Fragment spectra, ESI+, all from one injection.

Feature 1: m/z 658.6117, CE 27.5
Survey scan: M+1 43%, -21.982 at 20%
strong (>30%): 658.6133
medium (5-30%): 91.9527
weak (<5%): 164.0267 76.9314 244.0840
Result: Likely inorganic or metal-containing ion. RT 17.5 min.

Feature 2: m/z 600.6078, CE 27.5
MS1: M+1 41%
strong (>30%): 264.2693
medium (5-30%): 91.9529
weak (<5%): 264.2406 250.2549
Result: Tentatively the lipid Cer 41:1;O2 (C41H81NO3, [M+H-2H2O]+). Another ion of the same compound would help confirm this. RT 17.4 min.
Peak formulas, by exact mass: 264.2693 = C18H34N+

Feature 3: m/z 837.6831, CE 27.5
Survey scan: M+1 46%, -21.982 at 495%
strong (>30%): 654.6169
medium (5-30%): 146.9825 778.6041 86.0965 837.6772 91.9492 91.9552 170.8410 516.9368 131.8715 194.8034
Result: Likely the lipid SM 42:1;O2 (C47H95N2O6P, [M+Na]+). RT 17.4 min.
Peak formulas, by exact mass: 86.0965 = C5H12N+; 146.9825 = C2H5NaO4P+; 837.6772 = precursor

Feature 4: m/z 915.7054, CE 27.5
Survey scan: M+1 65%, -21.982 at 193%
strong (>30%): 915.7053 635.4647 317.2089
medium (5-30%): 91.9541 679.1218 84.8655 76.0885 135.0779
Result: Ion formula probably C57H96NaO7+. RT 17.4 min.
Peak formulas, by exact mass: 135.0779 = C7H12NaO+; 317.2089 = C18H30NaO3+; 915.7053 = precursor

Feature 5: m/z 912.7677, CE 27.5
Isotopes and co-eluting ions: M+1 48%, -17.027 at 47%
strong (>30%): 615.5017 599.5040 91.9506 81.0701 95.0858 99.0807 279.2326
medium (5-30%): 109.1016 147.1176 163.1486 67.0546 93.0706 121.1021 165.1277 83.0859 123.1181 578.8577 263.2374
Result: Ion formula probably C57H102NO7+. RT 17.5 min.
Peak formulas, by exact mass: 67.0546 = C5H7+; 81.0701 = C6H9+; 83.0859 = C6H11+; 93.0706 = C7H9+; 95.0858 = C7H11+; 99.0807 = C6H11O+; 109.1016 = C8H13+; 121.1021 = C9H13+; 123.1181 = C9H15+; 147.1176 = C11H15+; 163.1486 = C12H19+; 165.1277 = C11H17O+; 263.2374 = C18H31O+; 279.2326 = C18H31O2+; 599.5040 = C39H67O4+; 615.5017 = C39H67O5+

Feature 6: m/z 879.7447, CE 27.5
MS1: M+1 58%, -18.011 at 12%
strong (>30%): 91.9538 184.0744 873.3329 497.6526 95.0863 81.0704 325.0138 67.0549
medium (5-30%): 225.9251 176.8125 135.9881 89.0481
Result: By mass alone: 95.0863 C7H11+, 81.0704 C6H9+, 67.0549 C5H7+. RT 17.5 min.

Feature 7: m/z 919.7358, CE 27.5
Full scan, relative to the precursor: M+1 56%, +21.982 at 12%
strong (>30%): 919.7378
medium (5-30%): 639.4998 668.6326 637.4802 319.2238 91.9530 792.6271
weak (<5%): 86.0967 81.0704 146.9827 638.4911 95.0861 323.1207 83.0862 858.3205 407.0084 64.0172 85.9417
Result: By mass alone: 95.0861 C7H11+, 86.0967 C5H12N+, 83.0862 C6H11+, 81.0704 C6H9+. Often a marker: 86.0967 (leucine or isoleucine immonium); isomers are possible. RT 17.5 min.

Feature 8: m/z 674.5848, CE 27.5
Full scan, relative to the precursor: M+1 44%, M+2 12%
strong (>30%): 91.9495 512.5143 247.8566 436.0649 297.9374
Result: Likely inorganic or metal-containing ion. RT 17.4 min.

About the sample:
Organism: Mus musculus
MS platform: Thermo Q Exactive Orbitrap
Medium: control diet
Material: blood plasma
Treatment: vehicle
Sample: chromatography: Reversed phase; Thermo Acclaim C30 (150 x 2.1mm,3um); diet: ctrl
Study: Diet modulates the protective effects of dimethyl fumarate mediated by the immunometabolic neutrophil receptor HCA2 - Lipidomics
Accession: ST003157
